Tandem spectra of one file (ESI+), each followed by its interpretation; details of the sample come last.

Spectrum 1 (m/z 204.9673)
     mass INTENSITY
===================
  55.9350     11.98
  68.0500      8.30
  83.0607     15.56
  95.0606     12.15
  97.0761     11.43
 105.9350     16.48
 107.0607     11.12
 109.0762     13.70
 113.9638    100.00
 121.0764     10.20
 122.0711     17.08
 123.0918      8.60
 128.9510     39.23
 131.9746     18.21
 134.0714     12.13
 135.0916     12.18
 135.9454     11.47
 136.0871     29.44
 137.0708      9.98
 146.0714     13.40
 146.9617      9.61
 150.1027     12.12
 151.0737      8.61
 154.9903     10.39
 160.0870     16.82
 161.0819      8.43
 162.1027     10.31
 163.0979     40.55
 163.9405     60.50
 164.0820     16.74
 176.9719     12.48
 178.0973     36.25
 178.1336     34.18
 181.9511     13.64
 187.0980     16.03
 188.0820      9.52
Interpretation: Likely inorganic or metal-containing ion. This scan alone may not settle the call. Retention 38 s.

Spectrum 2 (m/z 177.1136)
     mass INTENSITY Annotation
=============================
  55.9350      5.22
  56.0501      6.87  C3H6N+
  69.0452      4.57 C3H5N2+
  70.0656      4.39  C4H8N+
  80.0497      4.96  C5H6N+
  81.0450      7.90 C4H5N2+
  82.0654      5.69  C5H8N+
  83.0606     12.32 C4H7N2+
  88.9686      5.47
  93.0449      4.51 C5H5N2+
  94.0653      5.47  C6H8N+
  95.0605     14.89 C5H7N2+
  97.0762     11.37 C5H9N2+
 107.0605     14.65 C6H7N2+
 108.0558     17.25 C5H6N3+
 109.0762     15.41 C6H9N2+
 121.0763      8.14 C7H9N2+
 122.0714     19.43 C6H8N3+
 123.0790      7.08 C6H9N3+•
 123.0916      4.79 C7H11N2+
 128.9509     27.00
 133.0762      5.23 C8H9N2+
 134.0714      7.46 C7H8N3+
 135.0665      5.73 C6H7N4+
 135.0917      8.63 C8H11N2+
 135.9456     10.46
 136.0870     24.35 C7H10N3+
 137.0948      8.99 C7H11N3+•
 146.9615      8.39
 149.0822      5.95 C7H9N4+
 150.0665     11.16
 150.1028     64.36 C8H12N3+
 159.0663      6.59
 160.0508      6.47
 160.0871      9.74 C9H10N3+
 177.1136    100.00 C9H13N4+ (precursor)
Interpretation: Tentative composition C9H13N4+. Retention 38 s.

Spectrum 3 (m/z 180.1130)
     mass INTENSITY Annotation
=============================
  56.0501      8.18  C3H6N+
  69.0452      5.78 C3H5N2+
  70.0656      5.98  C4H8N+
  82.0655      9.92  C5H8N+
  83.0607     12.96 C4H7N2+
  94.0653      6.99  C6H8N+
  95.0605      9.90 C5H7N2+
  97.0763     16.91 C5H9N2+
  98.0711      5.61 C4H8N3+
 109.0763     15.59 C6H9N2+
 110.0716      9.64 C5H8N3+
 111.0919     14.45 C6H11N2+
 113.9639      6.89
 114.9590      7.64
 121.0762     12.78 C7H9N2+
 122.0709      9.75 C6H8N3+
 124.0866      5.68 C6H10N3+
 125.0706      5.49 C6H9N2O+
 126.0782      9.14
 134.0714      5.61 C7H8N3+
 135.0918     13.93 C8H11N2+
 136.0869     20.13 C7H10N3+
 137.0817      8.52
 138.0674      5.63
 138.1027     43.75 C7H12N3+
 138.9591      6.50
 139.0861     11.80 C7H11N2O+
 139.0973      5.98
 152.1184      6.03 C8H14N3+
 153.1027     25.12 C8H13N2O+
 153.1380      9.31
 156.9697     16.77
 162.1028     20.54 C9H12N3+
 163.0857      8.58
 163.0977      7.43
 180.1123    100.00 C9H14N3O+ (precursor)
Interpretation: Tentative composition C9H14N3O+. This spectrum alone may not be enough to confirm it. Retention 40 s.

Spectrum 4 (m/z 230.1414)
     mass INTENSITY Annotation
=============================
  56.0501      1.92  C3H6N+
  70.0655      1.89  C4H8N+
  72.0814      1.88 C4H10N+
  81.0451      2.36 C4H5N2+
  83.0606      3.02 C4H7N2+
  95.0605      6.62 C5H7N2+
  97.0762      4.11 C5H9N2+
 109.0763      4.86 C6H9N2+
 121.0764      1.78 C7H9N2+
 122.0714      2.56 C6H8N3+
 134.0714      3.70 C7H8N3+
 136.0872      6.34 C7H10N3+
 147.0673      1.87 C7H7N4+
 147.0919      1.85 C9H11N2+
 148.0873      7.07 C8H10N3+
 149.0831      2.19 C7H9N4+
 149.0947      1.94
 150.1030      4.23 C8H12N3+
 158.0718      2.47 C9H8N3+
 160.0871      1.95 C9H10N3+
 161.0826      2.47 C8H9N4+
 162.1028      4.16 C9H12N3+
 172.0874      2.08 C10H10N3+
 175.0978      4.09 C9H11N4+
 176.1058     11.91 C9H12N4+•
 176.1187      1.95 C10H14N3+
 185.0827      1.94 C10H9N4+
 186.1031      3.11 C11H12N3+
 187.0982      4.73 C10H11N4+
 189.0326      2.92
 189.1140      7.70 C10H13N4+
 190.1212      6.76 C10H14N4+•
 203.0935      2.65
 203.1292     23.88 C11H15N4+
 213.1137      7.10 C12H13N4+
 230.1407    100.00 C12H16N5+ (precursor)
Interpretation: Tentative composition C12H16N5+. Retention 41 s.

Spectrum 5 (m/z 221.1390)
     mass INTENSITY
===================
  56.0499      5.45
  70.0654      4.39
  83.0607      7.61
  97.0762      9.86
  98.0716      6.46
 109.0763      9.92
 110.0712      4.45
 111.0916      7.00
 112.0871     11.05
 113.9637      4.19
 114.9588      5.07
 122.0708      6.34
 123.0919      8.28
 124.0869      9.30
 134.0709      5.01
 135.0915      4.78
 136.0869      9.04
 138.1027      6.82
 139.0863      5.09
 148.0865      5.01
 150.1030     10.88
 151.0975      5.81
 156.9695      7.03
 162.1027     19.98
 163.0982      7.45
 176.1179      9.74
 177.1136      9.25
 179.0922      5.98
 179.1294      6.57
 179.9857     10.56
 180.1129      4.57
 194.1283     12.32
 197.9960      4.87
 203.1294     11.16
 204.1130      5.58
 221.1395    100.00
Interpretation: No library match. Formula: undetermined. Neutral losses: H2O to 203.1294, HCN to 194.1283, C2H2O to 179.1294, CH3NO to 176.1179. Small ions: 163.0982 C8H11N4+, 162.1027 C9H12N3+, 150.1030 C8H12N3+, 138.1027 C7H12N3+, 136.0869 C7H10N3+, 135.0915 C8H11N2+, 124.0869 C6H10N3+, 123.0919 C7H11N2+, 112.0871 C5H10N3+, 111.0916 C6H11N2+, 110.0712 C5H8N3+, 109.0763 C6H9N2+, 98.0716 C4H8N3+, 97.0762 C5H9N2+, 83.0607 C4H7N2+, 70.0654 C4H8N+, 56.0499 C3H6N+. Commonly read as 110.0712 (histidine immonium), 70.0654 (proline immonium), though other structures fit. Retention 41 s.

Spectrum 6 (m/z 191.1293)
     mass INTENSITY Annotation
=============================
  56.0500      1.89  C3H6N+
  70.0655      2.01  C4H8N+
  72.9375      2.03
  83.0607      3.34 C4H7N2+
  95.0606      3.88 C5H7N2+
  97.0761      3.56 C5H9N2+
 105.9634      4.44
 108.0563      2.01 C5H6N3+
 109.0763      4.76 C6H9N2+
 111.0918      1.89 C6H11N2+
 113.9640      2.30
 117.9951     15.04
 121.0762      2.94 C7H9N2+
 122.0714      4.67 C6H8N3+
 123.0918      2.85 C7H11N2+
 129.9587      3.85
 134.0712      1.99 C7H8N3+
 136.0057      2.40
 136.0871      4.91 C7H10N3+
 137.0948      4.25 C7H11N3+•
 145.9901     14.05
 146.0715      2.78 C8H8N3+
 147.0918      2.43 C9H11N2+
 148.0871      3.76 C8H10N3+
 149.0820      5.07 C7H9N4+
 150.1027      7.65 C8H12N3+
 151.1106      4.34 C8H13N3+•
 163.0981      1.85 C8H11N4+
 164.0005      4.15
 164.0819      3.06
 164.1185     13.81 C9H14N3+
 167.9767      3.57
 173.0821      2.04
 174.0656      3.06
 174.1028      6.10 C10H12N3+
 191.1294    100.00 C10H15N4+ (precursor)
Interpretation: Tentative composition C10H15N4+. Retention 41 s.

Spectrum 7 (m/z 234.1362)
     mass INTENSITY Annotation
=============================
  56.0502      6.66  C3H6N+
  59.0610      8.67 C2H7N2+
  70.0656      5.96  C4H8N+
  83.0607      9.18 C4H7N2+
  95.0608     10.45 C5H7N2+
  97.0764     13.02 C5H9N2+
 109.0764     13.04 C6H9N2+
 110.0719      7.89 C5H8N3+
 111.0921      7.39 C6H11N2+
 112.0875      6.26 C5H10N3+
 121.0767      5.80 C7H9N2+
 122.0718      9.69 C6H8N3+
 123.0920      9.98 C7H11N2+
 124.0868      6.12 C6H10N3+
 134.0717      7.04 C7H8N3+
 135.0922      6.27 C8H11N2+
 136.0869     16.80 C7H10N3+
 137.0827      6.08 C6H9N4+
 138.1029     10.34 C7H12N3+
 140.0819      6.19 C6H10N3O+
 148.0875     11.68 C8H10N3+
 150.1033     11.49 C8H12N3+
 152.0827      5.82 C7H10N3O+
 162.1032      9.18 C9H12N3+
 163.0988      7.53 C8H11N4+
 164.1185      6.82 C9H14N3+
 175.0982     25.54 C9H11N4+
 189.1141     16.54 C10H13N4+
 191.1303      9.86 C10H15N4+
 192.1253     11.03 C9H14N5+
 193.1091      6.46 C9H13N4O+
 207.1244     13.59 C10H15N4O+
 207.1616     10.78
 216.1249     11.30 C11H14N5+
 217.1087     17.85 C11H13N4O+
 234.1365    100.00 C11H16N5O+ (precursor)
Interpretation: Tentative composition C11H16N5O+. This ion alone may not settle the call. Retention 42 s.

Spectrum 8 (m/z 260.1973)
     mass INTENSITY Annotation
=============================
  56.0501      2.02
  70.0656      8.37  C4H8N+
  72.0811      2.16
  84.0810    100.00 C5H10N+
  86.0966     25.90 C5H12N+
 101.1076      4.38 C5H13N2+
 110.0715      5.08 C5H8N3+
 127.0864      2.12
 129.1024     42.55 C6H13N2O+
 130.0501      2.37
 130.0865     16.58 C6H12NO2+
 143.1183      2.41
 147.0765      4.81 C5H11N2O3+
 147.1130     35.60 C6H15N2O2+
 242.1866      4.06 C12H24N3O2+
 243.1710     12.25 C12H23N2O3+
 260.1974     41.41 C12H26N3O3+ (precursor)
Interpretation: Tentatively H-Lys-Leu-OH, CC(C)CC(NC(=O)C(N)CCCCN)C(=O)O or a related isomer (C12H25N3O3, [M+H]+). Retention 48 s.
Ranked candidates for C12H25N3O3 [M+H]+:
H-Lys-Leu-OH, CC(C)CC(NC(=O)C(N)CCCCN)C(=O)O: 56%
Lysyl-Isoleucine, CCC(C)C(NC(=O)C(N)CCCCN)C(=O)O: 4%
other: 40%

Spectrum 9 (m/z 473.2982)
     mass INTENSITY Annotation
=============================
  70.0655     27.05  C4H8N+
  72.0811      9.06 C4H10N+
  84.0447      3.47
  86.0603      4.55 C4H8NO+
  86.0967    100.00 C5H12N+
 102.0550      4.36 C4H8NO2+
 118.0862      2.79
 120.0799      2.13
 122.0719      2.58
 152.1076      2.15
 183.1496      2.87
 197.1286      4.37 C10H17N2O2+
 215.1395     28.49 C10H19N2O3+
 217.1341      2.43
 229.1548     12.95 C11H21N2O3+
 231.1706     28.03 C11H23N2O3+
 243.1344     42.99 C11H19N2O4+
 263.1496      3.44
 302.1708      2.33
 303.1745      4.75
 356.2187      5.37 C17H30N3O5+
Interpretation: Ion C22H41N4O7+, likely [M+H]+ of C22H40N4O7; structure open. Retention 290 s.

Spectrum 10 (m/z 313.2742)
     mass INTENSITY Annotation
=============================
  55.0547      4.92   C4H7+
  57.0340     17.08  C3H5O+
  57.0705     51.71   C4H9+
  67.0548      8.83   C5H7+
  69.0705      8.36   C5H9+
  71.0860     34.89  C5H11+
  81.0704     13.60   C6H9+
  83.0858     13.93  C6H11+
  85.1013     25.88  C6H13+
  95.0856     32.76  C7H11+
  97.1015      5.68  C7H13+
 109.1015     14.11  C8H13+
 123.1168      6.93  C9H15+
 133.1322      5.62
 228.1730      6.29
 239.2394      6.33
 245.9357      5.26
 286.0526      5.13
 313.2740    100.00 C19H37O3+ (precursor)
Interpretation: Probably MG 16:0, C19H38O4, as [M+H-H2O]+. Retention 721 s.

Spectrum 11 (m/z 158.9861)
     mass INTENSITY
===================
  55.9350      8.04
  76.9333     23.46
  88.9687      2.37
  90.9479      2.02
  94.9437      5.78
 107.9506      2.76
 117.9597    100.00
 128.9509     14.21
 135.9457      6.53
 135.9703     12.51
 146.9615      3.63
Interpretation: Likely inorganic or metal-containing ion. Retention 856 s.

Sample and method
Organism: Gordonibacter urolithinfaciens
Mass spectrometer: Q Exactive
Study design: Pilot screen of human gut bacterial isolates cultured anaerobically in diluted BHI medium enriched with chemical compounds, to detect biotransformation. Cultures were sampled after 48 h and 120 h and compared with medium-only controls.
Sample: time: 48 h; extract: methanol-water (1:1); medium: diluted BHI (5x) with added chemical compounds; method: C18 reverse phase, positive mode, Q Exactive; setting: anaerobic culture
Data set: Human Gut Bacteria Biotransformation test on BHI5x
Tags: Anaerobic bacteria, human gut microbiome, Biotransformation
Repository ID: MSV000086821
